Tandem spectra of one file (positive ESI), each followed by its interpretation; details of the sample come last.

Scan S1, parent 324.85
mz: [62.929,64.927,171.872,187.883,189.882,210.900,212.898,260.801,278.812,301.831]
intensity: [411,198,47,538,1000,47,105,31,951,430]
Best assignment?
Reads as inorganic or metal-containing ion. tR 4.3 min.

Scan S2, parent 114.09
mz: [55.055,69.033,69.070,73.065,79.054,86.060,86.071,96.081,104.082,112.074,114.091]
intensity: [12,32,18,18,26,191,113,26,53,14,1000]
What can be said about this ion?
Low-mass fragments fit 96.081 C6H10N+, 86.071 C3H8N3+, 86.060 C4H8NO+, 73.065 C4H9O+, 69.070 C5H9+, 69.033 C4H5O+, 55.055 C4H7+. tR 4.3 min.

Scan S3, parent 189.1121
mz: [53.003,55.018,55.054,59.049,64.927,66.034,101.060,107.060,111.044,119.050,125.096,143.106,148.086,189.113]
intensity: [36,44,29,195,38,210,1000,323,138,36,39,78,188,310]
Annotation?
Low-mass fragments fit 107.060 C6H7N2+, 101.060 C5H9O2+, 66.034 C4H4N+, 59.049 C3H7O+. tR 4.3 min.

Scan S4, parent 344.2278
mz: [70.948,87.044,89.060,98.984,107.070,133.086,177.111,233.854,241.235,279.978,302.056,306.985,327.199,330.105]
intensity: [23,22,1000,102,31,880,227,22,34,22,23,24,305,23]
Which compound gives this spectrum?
Low-mass fragments fit 133.086 C6H13O3+, 89.060 C4H9O2+. Possible markers: 133.086 (polyethylene glycol unit), 89.060 (polyethylene glycol unit). tR 4.4 min.

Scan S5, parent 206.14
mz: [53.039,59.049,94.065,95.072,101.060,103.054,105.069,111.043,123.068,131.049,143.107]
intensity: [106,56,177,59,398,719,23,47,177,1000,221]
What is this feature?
Low-mass fragments fit 101.060 C5H9O2+, 59.049 C3H7O+. tR 4.4 min.

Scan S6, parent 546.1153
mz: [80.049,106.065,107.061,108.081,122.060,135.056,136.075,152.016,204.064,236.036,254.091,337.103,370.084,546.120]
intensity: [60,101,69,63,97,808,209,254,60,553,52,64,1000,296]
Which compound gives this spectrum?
Low-mass fragments fit 136.075 C8H10NO+, 122.060 C7H8NO+, 108.081 C7H10N+, 107.061 C6H7N2+, 106.065 C7H8N+, 80.049 C5H6N+. Possible markers: 136.075 (tyrosine immonium). tR 4.4 min.

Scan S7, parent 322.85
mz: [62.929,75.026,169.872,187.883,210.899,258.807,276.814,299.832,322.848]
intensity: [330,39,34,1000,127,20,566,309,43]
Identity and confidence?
Reads as inorganic or metal-containing ion. tR 4.4 min.

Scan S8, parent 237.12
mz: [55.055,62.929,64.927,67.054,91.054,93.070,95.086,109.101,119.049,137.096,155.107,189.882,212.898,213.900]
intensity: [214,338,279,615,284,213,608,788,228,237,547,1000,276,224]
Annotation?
Low-mass fragments fit 137.096 C9H13O+, 109.101 C8H13+, 95.086 C7H11+, 93.070 C7H9+, 67.054 C5H7+, 55.055 C4H7+. tR 4.4 min.

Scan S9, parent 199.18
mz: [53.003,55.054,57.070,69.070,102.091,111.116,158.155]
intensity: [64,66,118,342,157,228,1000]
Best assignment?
Low-mass fragments fit 111.116 C8H15+, 102.091 C5H12NO+, 69.070 C5H9+, 57.070 C4H9+, 55.054 C4H7+. tR 4.4 min.

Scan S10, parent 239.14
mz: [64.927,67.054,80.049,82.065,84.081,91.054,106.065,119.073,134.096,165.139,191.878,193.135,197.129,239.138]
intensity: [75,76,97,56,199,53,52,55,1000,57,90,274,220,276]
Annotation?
Low-mass fragments fit 134.096 C9H12N+, 106.065 C7H8N+, 91.054 C7H7+, 84.081 C5H10N+, 82.065 C5H8N+, 80.049 C5H6N+, 67.054 C5H7+. Possible markers: 84.081 (lysine or pipecolate immonium). tR 4.4 min.

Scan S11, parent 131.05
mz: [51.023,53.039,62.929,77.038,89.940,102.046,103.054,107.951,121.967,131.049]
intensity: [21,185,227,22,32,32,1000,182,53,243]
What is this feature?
Low-mass fragments fit 103.054 C8H7+, 53.039 C4H5+. tR 4.4 min.

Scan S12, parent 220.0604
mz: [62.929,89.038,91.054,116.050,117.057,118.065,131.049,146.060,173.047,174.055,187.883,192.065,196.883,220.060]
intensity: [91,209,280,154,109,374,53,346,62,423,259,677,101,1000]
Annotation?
Low-mass fragments fit 118.065 C8H8N+, 116.050 C8H6N+, 91.054 C7H7+, 89.038 C7H5+. Possible markers: 91.054 (benzyl or tropylium). tR 4.4 min.

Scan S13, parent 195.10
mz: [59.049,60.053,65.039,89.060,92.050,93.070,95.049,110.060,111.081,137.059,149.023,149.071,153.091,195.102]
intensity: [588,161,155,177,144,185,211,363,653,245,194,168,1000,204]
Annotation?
Low-mass fragments fit 153.091 C9H13O2+, 111.081 C7H11O+, 95.049 C6H7O+, 93.070 C7H9+, 89.060 C4H9O2+, 65.039 C5H5+, 59.049 C3H7O+. Possible markers: 89.060 (polyethylene glycol unit). tR 4.4 min.

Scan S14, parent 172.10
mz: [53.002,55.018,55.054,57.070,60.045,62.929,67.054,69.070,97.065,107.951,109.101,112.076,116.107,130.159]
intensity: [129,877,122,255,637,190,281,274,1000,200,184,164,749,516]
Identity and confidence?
Low-mass fragments fit 109.101 C8H13+. tR 4.4 min.

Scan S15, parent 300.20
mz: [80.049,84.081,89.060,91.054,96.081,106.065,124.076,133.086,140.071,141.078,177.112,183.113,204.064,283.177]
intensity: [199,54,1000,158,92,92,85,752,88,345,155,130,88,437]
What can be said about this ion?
Low-mass fragments fit 96.081 C6H10N+, 91.054 C7H7+, 89.060 C4H9O2+, 84.081 C5H10N+, 80.049 C5H6N+. Possible markers: 91.054 (benzyl or tropylium), 89.060 (polyethylene glycol unit). tR 4.4 min.

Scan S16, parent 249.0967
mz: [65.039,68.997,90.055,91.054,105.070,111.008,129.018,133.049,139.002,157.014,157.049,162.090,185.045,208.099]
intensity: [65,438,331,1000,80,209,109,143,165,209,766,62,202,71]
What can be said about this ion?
Low-mass fragments fit 157.049 C7H9O4+, 105.070 C8H9+, 90.055 C3H8NO2+, 65.039 C5H5+. tR 4.4 min.

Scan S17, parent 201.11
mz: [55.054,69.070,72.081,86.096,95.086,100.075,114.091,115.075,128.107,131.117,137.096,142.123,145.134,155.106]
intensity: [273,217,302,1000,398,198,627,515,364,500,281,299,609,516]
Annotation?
Low-mass fragments fit 137.096 C9H13O+, 128.107 C7H14NO+, 115.075 C6H11O2+, 72.081 C4H10N+. tR 4.5 min.

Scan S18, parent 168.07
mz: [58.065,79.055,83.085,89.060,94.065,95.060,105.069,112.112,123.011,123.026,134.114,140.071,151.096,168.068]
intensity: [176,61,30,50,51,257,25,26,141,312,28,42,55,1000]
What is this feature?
Low-mass fragments fit 95.060 C5H7N2+, 94.065 C6H8N+, 89.060 C4H9O2+, 58.065 C3H8N+. Possible markers: 89.060 (polyethylene glycol unit). tR 4.5 min.

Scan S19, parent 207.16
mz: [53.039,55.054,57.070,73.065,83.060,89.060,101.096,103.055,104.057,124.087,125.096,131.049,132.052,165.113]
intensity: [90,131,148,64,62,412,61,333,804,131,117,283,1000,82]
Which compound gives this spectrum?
Low-mass fragments fit 124.087 C6H10N3+, 101.096 C6H13O+, 89.060 C4H9O2+, 83.060 C4H7N2+, 73.065 C4H9O+, 57.070 C4H9+. Possible markers: 89.060 (polyethylene glycol unit). tR 4.5 min.

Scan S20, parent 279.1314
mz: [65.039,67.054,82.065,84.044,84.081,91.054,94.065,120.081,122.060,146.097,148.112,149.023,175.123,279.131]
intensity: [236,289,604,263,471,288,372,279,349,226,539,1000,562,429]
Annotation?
Low-mass fragments fit 148.112 C10H14N+, 122.060 C7H8NO+, 120.081 C8H10N+, 94.065 C6H8N+, 91.054 C7H7+, 84.081 C5H10N+, 84.044 C4H6NO+, 82.065 C5H8N+, 67.054 C5H7+, 65.039 C5H5+. Possible markers: 120.081 (phenylalanine immonium), 91.054 (benzyl or tropylium), 84.081 (lysine or pipecolate immonium). tR 4.5 min.

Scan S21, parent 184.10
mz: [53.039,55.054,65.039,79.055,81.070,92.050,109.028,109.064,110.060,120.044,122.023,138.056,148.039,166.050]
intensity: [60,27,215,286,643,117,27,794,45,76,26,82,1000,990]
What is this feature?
Not annotated. tR 4.5 min.

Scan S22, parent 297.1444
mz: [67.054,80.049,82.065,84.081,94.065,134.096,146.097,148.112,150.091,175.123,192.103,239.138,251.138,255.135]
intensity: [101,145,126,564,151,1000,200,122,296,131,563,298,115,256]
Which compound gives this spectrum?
Low-mass fragments fit 150.091 C9H12NO+, 148.112 C10H14N+, 134.096 C9H12N+, 94.065 C6H8N+, 84.081 C5H10N+, 82.065 C5H8N+, 80.049 C5H6N+, 67.054 C5H7+. Possible markers: 84.081 (lysine or pipecolate immonium). tR 4.5 min.

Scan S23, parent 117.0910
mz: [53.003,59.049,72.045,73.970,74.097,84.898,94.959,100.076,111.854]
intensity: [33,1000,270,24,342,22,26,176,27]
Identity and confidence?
The ion at 59.049 would be the monomer if this is a proton-bound dimer. Low-mass fragments fit 72.045 C3H6NO+, 59.049 C3H7O+. tR 4.5 min.

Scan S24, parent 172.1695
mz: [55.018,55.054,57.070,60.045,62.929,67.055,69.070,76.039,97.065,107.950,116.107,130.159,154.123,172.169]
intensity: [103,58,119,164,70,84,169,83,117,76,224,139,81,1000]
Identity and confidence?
Low-mass fragments fit 130.159 C8H20N+, 116.107 C6H14NO+, 69.070 C5H9+, 60.045 C2H6NO+, 57.070 C4H9+, 55.054 C4H7+. tR 4.5 min.

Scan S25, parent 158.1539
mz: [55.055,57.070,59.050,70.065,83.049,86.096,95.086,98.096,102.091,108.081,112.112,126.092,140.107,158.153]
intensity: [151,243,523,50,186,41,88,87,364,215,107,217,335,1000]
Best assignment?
Low-mass fragments fit 112.112 C7H14N+, 102.091 C5H12NO+, 98.096 C6H12N+, 86.096 C5H12N+, 70.065 C4H8N+, 59.050 C3H7O+, 57.070 C4H9+, 55.055 C4H7+. tR 4.5 min.

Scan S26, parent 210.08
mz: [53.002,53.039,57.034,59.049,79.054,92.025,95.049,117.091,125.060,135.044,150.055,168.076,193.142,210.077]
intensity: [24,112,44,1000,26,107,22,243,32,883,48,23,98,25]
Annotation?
Low-mass fragments fit 117.091 C6H13O2+, 59.049 C3H7O+, 53.039 C4H5+. tR 4.5 min.

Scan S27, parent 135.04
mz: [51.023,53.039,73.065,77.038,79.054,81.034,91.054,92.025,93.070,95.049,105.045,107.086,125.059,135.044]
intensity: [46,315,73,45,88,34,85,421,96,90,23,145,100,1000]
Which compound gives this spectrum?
Low-mass fragments fit 95.049 C6H7O+, 81.034 C5H5O+, 79.054 C6H7+, 51.023 C4H3+. tR 4.5 min.

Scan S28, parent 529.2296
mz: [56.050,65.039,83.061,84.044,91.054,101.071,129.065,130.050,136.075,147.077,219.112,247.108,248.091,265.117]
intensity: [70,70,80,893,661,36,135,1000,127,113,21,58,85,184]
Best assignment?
Low-mass fragments fit 147.077 C5H11N2O3+, 136.075 C8H10NO+, 130.050 C5H8NO3+, 129.065 C5H9N2O2+, 91.054 C7H7+, 84.044 C4H6NO+, 83.061 C4H7N2+, 65.039 C5H5+, 56.050 C3H6N+. Possible markers: 91.054 (benzyl or tropylium), 84.044 (glutamate or glutamine fragment). tR 4.5 min.

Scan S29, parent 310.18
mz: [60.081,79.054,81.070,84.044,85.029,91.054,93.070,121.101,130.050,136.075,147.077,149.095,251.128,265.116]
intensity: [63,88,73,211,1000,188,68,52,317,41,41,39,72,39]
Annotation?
Low-mass fragments fit 121.101 C9H13+, 93.070 C7H9+, 91.054 C7H7+, 85.029 C4H5O2+, 84.044 C4H6NO+, 81.070 C6H9+, 79.054 C6H7+, 60.081 C3H10N+. Possible markers: 91.054 (benzyl or tropylium), 85.029 (the acylcarnitine marker), 84.044 (glutamate or glutamine fragment). tR 4.5 min.

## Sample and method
Organism: Homo sapiens
Mass spectrometer: Q Exactive
Material: urine
Smoking: NonSmoker
Method: pHILIC, Q Exactive, positive mode MS/MS
Clinical group: resistant hypertension patients
Extract: chloroform/methanol/water (1:3:1)
Dataset: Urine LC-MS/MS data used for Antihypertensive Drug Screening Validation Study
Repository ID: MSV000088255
